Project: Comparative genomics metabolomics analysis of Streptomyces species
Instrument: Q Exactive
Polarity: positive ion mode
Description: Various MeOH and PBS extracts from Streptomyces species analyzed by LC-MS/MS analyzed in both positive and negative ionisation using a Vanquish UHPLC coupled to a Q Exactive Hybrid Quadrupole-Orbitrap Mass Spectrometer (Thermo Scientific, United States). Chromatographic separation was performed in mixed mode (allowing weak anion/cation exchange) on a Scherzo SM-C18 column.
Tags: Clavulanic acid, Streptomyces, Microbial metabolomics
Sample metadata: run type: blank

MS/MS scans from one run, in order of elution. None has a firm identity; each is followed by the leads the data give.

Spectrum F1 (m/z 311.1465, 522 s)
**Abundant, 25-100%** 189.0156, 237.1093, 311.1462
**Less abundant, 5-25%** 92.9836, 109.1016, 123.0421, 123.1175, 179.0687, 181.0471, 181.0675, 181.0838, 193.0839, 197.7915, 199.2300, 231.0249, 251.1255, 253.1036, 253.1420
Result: Best ion formula, uncertain: C14H24NaO6+. (p = 0.81).
Structure candidates for C14H24O6 [M+Na]+, most likely first: 2,3-diacetyloxypropyl heptanoate, CCCCCCC(=O)OCC(COC(C)=O)OC(C)=O, p=0.12 | 4,7-diacetyloxyoctyl acetate, CC(=O)OCCCC(CCC(C)OC(C)=O)OC(C)=O, p=0.08 | none of these, p=0.80
Peak assignments: 109.1016: C8H13+ | 123.0421: C5H8NaO2+ | 123.1175: C9H15+ | 179.0687: C8H12NaO3+ | 181.0471: C7H10NaO4+ | 181.0838: C8H14NaO3+ | 193.0839: C9H14NaO3+ | 237.1093: C11H18NaO4+ loss of C3H6O2 | 251.1255: C12H20NaO4+ loss of C2H4O2 | 253.1420: C12H22NaO4+ loss of C2H2O2 | 311.1462: C14H24NaO6+ (precursor)

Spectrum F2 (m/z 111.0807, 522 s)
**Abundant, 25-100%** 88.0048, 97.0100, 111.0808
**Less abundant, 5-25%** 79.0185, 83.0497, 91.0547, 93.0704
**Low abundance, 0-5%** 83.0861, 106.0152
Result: Ion formula C7H11O+; adduct and structure open. May be an in-source fragment. Much of the strong signal is not assigned to this ion.

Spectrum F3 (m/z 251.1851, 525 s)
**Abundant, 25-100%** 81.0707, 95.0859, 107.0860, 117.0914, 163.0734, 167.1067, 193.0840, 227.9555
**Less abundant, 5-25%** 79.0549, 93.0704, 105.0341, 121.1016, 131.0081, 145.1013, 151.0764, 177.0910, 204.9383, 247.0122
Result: C12H27O5+; most likely C12H26O5 as [M+H]+. No structure assigned. (p = 0.73).
Peak assignments: 79.0549: C6H7+ | 81.0707: C6H9+ | 93.0704: C7H9+ | 95.0859: C7H11+ | 107.0860: C8H11+ | 117.0914: C6H13O2+ | 121.1016: C9H13+ | 167.1067: C10H15O2+ loss of C2H12O3

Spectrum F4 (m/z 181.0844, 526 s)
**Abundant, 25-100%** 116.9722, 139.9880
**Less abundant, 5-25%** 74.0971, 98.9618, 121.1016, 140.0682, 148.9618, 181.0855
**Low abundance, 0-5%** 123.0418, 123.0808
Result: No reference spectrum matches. No confident formula. Small ions: 121.1016 C9H13+, 74.0971 C4H12N+.

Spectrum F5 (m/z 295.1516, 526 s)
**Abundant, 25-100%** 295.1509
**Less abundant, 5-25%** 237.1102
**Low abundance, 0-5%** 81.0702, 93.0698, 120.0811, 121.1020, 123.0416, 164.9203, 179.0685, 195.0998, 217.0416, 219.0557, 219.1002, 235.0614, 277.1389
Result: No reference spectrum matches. Candidate ion formulas, none certain: C14H24NaO5+ (57% of fragment height). Small ions: 120.0811 C8H10N+, 93.0698 C7H9+, 81.0702 C6H9+. Possible markers: 120.0811 (phenylalanine immonium).

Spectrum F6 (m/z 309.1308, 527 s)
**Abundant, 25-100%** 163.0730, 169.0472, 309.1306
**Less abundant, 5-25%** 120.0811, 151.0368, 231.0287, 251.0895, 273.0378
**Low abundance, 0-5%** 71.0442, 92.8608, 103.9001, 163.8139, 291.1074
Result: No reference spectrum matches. Candidate ion formulas, none certain: C14H22NaO6+ (57% of fragment height). Precursor loses C6H10O4 to 163.0730. Small ions: 120.0811 C8H10N+.

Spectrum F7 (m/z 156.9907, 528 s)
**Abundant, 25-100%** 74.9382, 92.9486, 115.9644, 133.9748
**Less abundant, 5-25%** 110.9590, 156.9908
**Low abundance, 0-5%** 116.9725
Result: Likely inorganic or metal-containing ion. (p = 0.80)

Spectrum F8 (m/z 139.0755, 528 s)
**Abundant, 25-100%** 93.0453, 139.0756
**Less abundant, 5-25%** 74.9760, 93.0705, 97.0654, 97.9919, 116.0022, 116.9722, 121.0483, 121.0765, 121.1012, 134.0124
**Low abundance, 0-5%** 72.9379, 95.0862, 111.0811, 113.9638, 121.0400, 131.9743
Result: Best ion formula, uncertain: C8H11O2+.

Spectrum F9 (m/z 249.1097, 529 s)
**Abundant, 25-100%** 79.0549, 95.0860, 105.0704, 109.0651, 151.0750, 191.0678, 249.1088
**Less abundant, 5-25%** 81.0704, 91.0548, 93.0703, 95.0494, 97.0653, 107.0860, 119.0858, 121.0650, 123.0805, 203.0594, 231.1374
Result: C12H18NaO4+; most likely C12H18O4 as [M+Na]+. No structure assigned. (p = 0.77).
Peak assignments: 79.0549: C6H7+ | 81.0704: C6H9+ | 91.0548: C7H7+ | 93.0703: C7H9+ | 95.0494: C6H7O+ | 95.0860: C7H11+ | 97.0653: C6H9O+ | 105.0704: C8H9+ | 107.0860: C8H11+ | 109.0651: C7H9O+ | 119.0858: C9H11+ | 121.0650: C8H9O+ | 123.0805: C8H11O+ | 151.0750: C9H11O2+ loss of C3H7NaO2 | 191.0678: C9H12NaO3+ loss of C3H6O | 249.1088: C12H18NaO4+ (precursor)

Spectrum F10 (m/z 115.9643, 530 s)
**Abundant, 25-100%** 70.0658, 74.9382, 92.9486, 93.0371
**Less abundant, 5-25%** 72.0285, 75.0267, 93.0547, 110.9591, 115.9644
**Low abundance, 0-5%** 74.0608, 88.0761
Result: Likely inorganic or metal-containing ion. (p = 0.80)

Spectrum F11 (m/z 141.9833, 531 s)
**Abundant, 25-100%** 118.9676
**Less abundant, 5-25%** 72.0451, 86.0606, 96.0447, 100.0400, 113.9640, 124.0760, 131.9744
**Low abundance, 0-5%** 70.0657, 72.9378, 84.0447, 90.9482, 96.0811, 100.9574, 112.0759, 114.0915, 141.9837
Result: Likely chromium adduct ion: CrC2H6N2O2+. (p = 0.60)

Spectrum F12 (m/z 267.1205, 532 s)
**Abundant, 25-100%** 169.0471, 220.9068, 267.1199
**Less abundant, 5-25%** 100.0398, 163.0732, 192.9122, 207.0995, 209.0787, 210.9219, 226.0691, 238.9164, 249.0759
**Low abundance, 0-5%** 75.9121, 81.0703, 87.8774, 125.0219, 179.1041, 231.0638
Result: Best ion formula, uncertain: C12H20NaO5+. This scan alone may not settle the call. (p = 0.76).
Peak assignments: 81.0703: C6H9+ | 125.0219: C4H6NaO3+ | 163.0732: C8H12NaO2+ | 169.0471: C6H10NaO4+ loss of C6H10O | 179.1041: C9H16NaO2+ loss of C3H4O3 | 207.0995: C10H16NaO3+ loss of C2H4O2 | 209.0787: C9H14NaO4+ loss of C3H6O | 267.1199: C12H20NaO5+ (precursor)

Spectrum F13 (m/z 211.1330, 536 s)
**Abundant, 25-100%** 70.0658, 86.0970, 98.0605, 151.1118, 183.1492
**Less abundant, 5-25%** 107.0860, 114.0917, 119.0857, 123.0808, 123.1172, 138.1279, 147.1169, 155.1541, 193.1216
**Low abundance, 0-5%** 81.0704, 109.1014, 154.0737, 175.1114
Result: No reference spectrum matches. No confident formula. Precursor loses C2H4O2 to 151.1118, CH2O2 + H2O to 147.1169. Small ions: 151.1118 C10H15O+, 147.1169 C11H15+, 138.1279 C9H16N+, 123.1172 C9H15+, 123.0808 C8H11O+, 119.0857 C9H11+, 107.0860 C8H11+, 86.0970 C5H12N+. Possible markers: 86.0970 (leucine or isoleucine immonium).

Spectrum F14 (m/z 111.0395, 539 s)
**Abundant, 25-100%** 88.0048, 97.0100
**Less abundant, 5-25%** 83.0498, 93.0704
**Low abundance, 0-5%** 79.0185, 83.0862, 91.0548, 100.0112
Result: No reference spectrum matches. No confident formula.

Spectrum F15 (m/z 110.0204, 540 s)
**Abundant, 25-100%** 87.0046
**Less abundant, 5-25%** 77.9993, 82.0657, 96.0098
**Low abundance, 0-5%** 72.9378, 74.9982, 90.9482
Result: Likely magnesium adduct ion: MgC2H4N3O+. This scan alone may not settle the call. (p = 0.90)

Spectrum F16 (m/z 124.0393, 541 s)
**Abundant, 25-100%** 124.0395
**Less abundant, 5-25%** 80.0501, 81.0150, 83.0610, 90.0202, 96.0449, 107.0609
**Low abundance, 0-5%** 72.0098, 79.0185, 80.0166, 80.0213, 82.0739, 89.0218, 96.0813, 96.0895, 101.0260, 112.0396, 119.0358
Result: C6H6NO2+; most likely C6H5NO2 as [M+H]+. No structure assigned.

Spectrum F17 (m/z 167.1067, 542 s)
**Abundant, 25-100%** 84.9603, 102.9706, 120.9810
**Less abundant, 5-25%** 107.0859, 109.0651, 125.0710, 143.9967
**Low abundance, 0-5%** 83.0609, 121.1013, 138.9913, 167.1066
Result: Best ion formula, uncertain: C10H15O2+. Much of the strong signal is not assigned to this ion.

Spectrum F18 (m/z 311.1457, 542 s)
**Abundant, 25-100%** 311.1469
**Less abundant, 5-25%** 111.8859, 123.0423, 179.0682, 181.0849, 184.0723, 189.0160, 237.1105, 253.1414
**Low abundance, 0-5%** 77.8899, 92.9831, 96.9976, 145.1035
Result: Best ion formula, uncertain: C14H24NaO6+. The call may need more than this one scan. (p = 0.61).
Peak assignments: 123.0423: C5H8NaO2+ | 179.0682: C8H12NaO3+ | 237.1105: C11H18NaO4+ loss of C3H6O2 | 253.1414: C12H22NaO4+ loss of C2H2O2 | 311.1469: C14H24NaO6+ (precursor)

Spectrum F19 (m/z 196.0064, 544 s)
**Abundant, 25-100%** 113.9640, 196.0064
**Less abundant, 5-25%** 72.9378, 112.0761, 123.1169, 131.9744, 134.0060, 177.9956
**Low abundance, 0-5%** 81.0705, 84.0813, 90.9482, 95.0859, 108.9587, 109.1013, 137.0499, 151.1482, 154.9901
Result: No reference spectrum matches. No confident formula. Precursor loses H2O to 177.9956.

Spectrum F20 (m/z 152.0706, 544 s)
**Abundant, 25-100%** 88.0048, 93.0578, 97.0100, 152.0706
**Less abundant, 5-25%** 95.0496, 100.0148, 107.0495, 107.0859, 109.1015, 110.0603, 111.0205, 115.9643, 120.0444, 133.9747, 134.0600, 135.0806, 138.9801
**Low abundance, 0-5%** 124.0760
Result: Best ion formula, uncertain: C8H10NO2+. Much of the strong signal is not assigned to this ion.

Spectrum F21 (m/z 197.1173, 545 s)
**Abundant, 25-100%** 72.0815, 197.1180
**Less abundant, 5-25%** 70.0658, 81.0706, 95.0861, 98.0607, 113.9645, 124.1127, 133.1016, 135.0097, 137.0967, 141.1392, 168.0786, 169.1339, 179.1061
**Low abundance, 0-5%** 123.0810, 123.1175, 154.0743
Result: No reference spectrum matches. No confident formula. Precursor loses H2O to 179.1061, C2H4O2 to 137.0967, CH2O2 + H2O to 133.1016, C2H2O3 to 123.1175. Small ions: 137.0967 C9H13O+, 133.1016 C10H13+, 124.1127 C8H14N+, 123.1175 C9H15+, 123.0810 C8H11O+, 95.0861 C7H11+.

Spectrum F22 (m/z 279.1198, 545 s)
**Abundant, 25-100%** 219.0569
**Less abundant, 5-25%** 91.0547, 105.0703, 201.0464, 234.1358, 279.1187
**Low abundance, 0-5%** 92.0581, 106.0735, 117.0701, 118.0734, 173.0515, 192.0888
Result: Best ion formula, uncertain: C13H20NaO5+. This ion alone may not settle the call.

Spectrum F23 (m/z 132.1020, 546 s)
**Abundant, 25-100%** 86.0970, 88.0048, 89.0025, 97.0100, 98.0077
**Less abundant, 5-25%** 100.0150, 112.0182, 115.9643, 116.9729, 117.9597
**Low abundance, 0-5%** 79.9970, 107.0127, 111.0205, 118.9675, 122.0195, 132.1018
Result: C6H14NO2+; most likely C6H13NO2 as [M+H]+. No structure assigned. Much of the strong signal is not assigned to this ion.

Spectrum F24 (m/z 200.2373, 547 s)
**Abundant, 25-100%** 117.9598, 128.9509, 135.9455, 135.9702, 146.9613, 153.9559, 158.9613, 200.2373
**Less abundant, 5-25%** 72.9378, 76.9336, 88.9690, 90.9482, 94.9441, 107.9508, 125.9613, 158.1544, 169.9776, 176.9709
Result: Best ion formula, uncertain: C13H30N+. This scan alone may not settle the call. Much of the strong signal is not assigned to this ion.

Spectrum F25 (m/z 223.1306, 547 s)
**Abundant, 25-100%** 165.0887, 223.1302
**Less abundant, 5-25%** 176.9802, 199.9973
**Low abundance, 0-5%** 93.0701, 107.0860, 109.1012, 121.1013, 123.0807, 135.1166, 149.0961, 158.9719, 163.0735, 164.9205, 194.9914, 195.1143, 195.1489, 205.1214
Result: Best ion formula, uncertain: C11H20NaO3+. The call may need more than this one scan. (p = 0.53).
Peak assignments: 93.0701: C7H9+ | 107.0860: C8H11+ | 109.1012: C8H13+ | 121.1013: C9H13+ | 123.0807: C8H11O+ | 135.1166: C10H15+ loss of CH5NaO3 | 149.0961: C10H13O+ loss of CH7NaO2 | 163.0735: C8H12NaO2+ loss of C3H8O | 165.0887: C8H14NaO2+ loss of C3H6O | 223.1302: C11H20NaO3+ (precursor)
